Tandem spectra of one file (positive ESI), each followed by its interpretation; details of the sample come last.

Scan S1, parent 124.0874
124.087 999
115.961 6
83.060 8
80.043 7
Best ion formula, uncertain: C6H10N3+. RT = 786 s

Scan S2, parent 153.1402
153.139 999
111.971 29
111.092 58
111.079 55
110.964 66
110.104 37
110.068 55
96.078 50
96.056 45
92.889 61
Best ion formula, uncertain: C9H17N2+. A better scan would help confirm this. RT = 821 s

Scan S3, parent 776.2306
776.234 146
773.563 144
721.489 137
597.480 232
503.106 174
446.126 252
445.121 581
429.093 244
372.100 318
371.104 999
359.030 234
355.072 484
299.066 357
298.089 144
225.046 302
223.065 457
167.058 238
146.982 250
Reads as siloxane background ion. A better scan would help confirm this. RT = 770 s

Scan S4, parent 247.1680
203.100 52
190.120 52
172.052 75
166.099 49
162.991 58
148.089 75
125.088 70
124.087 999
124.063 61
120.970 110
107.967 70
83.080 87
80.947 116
Best ion formula, uncertain: C16H23O2+. RT = 795 s

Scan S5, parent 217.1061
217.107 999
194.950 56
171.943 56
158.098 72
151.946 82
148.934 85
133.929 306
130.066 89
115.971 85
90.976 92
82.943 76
Reads as inorganic or metal-containing ion. A better scan would help confirm this. RT = 808 s

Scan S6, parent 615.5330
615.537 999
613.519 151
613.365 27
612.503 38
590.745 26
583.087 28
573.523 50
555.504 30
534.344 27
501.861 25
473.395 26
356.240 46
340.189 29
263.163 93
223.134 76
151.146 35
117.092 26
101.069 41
Best ion formula, uncertain: C40H71O4+. A better scan would help confirm this. RT = 799 s

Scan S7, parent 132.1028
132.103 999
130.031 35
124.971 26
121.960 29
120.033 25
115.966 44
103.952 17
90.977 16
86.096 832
C6H14NO2+; most likely C6H13NO2 as [M+H]+. No structure assigned. Class: Carboxylic acids and derivatives. A better scan would help confirm this. RT = 809 s.
Chance of each structure for C6H13NO2 [M+H]+: Isoleucine, CCC(C)C(N)C(=O)O 0.27; Leucine, CC(C)CC(N)C(=O)O 0.05; none of these 0.68
Peak assignments: m/z 86.096 C5H12N+; m/z 132.103 C6H14NO2+ precursor

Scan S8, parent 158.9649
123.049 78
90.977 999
Likely salt cluster ion: C2H2O4Na3+. A better scan would help confirm this. RT = 801 s

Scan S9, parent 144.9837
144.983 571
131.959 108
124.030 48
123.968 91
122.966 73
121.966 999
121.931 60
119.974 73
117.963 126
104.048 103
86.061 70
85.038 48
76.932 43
Best ion formula, uncertain: C5H2N2NaS+. A better scan would help confirm this. Some main peaks are unassigned, so the spectrum may be mixed. RT = 781 s

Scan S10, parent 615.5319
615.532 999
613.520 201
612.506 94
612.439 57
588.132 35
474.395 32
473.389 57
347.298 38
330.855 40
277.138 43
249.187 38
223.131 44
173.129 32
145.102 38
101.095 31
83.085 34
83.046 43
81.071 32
Best ion formula, uncertain: C40H71O4+. A better scan would help confirm this. RT = 761 s

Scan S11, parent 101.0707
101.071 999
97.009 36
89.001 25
Best ion formula, uncertain: C4H9N2O+. RT = 809 s

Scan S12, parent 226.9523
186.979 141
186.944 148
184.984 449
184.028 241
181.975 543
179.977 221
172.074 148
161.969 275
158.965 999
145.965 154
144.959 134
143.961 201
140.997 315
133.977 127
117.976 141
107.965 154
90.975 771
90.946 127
Reads as inorganic or metal-containing ion. A better scan would help confirm this. RT = 783 s

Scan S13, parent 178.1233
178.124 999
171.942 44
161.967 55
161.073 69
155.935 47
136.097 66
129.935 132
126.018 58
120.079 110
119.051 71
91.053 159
Best ion formula, uncertain: C11H16NO+. RT = 792 s

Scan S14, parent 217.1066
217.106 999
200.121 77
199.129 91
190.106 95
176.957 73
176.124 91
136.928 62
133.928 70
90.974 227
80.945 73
Reads as inorganic or metal-containing ion. A better scan would help confirm this. RT = 778 s

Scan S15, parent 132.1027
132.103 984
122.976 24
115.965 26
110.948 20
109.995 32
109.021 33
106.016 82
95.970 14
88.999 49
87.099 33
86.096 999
Fragments with one fitting formula: 86.096 C5H12N+. Often a marker: 86.096 (leucine or isoleucine immonium); isomers are possible. Tentative formulas, best first: C6H14NO2+ 0.31. RT = 774 s

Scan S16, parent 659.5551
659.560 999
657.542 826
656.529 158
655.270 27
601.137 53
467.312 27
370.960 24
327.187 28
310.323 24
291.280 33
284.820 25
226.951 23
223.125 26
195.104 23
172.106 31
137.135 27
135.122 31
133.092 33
Best ion formula, uncertain: C42H75O5+. A better scan would help confirm this. RT = 806 s

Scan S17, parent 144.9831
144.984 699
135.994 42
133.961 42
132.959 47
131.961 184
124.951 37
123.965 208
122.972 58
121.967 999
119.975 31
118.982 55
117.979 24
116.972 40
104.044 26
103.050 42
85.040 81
Reads as inorganic or metal-containing ion. RT = 812 s

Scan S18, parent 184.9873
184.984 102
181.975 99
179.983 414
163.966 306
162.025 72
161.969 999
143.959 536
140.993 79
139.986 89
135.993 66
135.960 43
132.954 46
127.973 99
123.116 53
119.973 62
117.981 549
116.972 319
Reads as inorganic or metal-containing ion. RT = 800 s

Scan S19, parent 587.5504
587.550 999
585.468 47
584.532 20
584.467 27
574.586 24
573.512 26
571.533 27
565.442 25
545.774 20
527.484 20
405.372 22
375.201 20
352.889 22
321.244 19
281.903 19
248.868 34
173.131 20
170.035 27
The ion is C36H72N2NaO2+. This ion alone may not settle the call. RT = 803 s

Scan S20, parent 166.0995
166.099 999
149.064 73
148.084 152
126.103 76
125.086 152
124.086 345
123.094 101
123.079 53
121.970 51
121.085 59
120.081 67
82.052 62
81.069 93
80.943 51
Neutral losses: HNCO to 123.094. RT = 804 s

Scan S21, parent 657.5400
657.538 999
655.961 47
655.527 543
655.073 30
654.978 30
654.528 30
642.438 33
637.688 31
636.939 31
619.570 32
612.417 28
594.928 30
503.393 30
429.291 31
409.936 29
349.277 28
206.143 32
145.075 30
Best ion formula, uncertain: C42H71O5+. What was isolated is the M+2 isotope of that ion. RT = 787 s

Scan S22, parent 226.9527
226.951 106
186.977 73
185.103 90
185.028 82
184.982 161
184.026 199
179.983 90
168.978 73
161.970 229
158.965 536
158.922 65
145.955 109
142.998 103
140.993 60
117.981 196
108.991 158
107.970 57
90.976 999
Reads as inorganic or metal-containing ion. A better scan would help confirm this. RT = 819 s

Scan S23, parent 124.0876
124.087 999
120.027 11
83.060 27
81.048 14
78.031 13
Best ion formula, uncertain: C6H10N3+. RT = 752 s

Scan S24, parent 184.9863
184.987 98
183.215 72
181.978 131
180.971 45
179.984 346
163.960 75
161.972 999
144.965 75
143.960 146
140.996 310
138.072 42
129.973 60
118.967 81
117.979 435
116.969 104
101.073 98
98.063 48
Reads as inorganic or metal-containing ion. RT = 771 s

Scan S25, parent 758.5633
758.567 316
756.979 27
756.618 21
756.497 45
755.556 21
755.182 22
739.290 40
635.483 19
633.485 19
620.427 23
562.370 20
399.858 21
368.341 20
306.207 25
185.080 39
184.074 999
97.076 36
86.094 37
C42H81NO8P+; most likely C42H80NO8P as [M+H]+. No structure assigned. Class: Glycerophospholipids. RT = 788 s

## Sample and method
Instrument: maXis
Run type: blank
Data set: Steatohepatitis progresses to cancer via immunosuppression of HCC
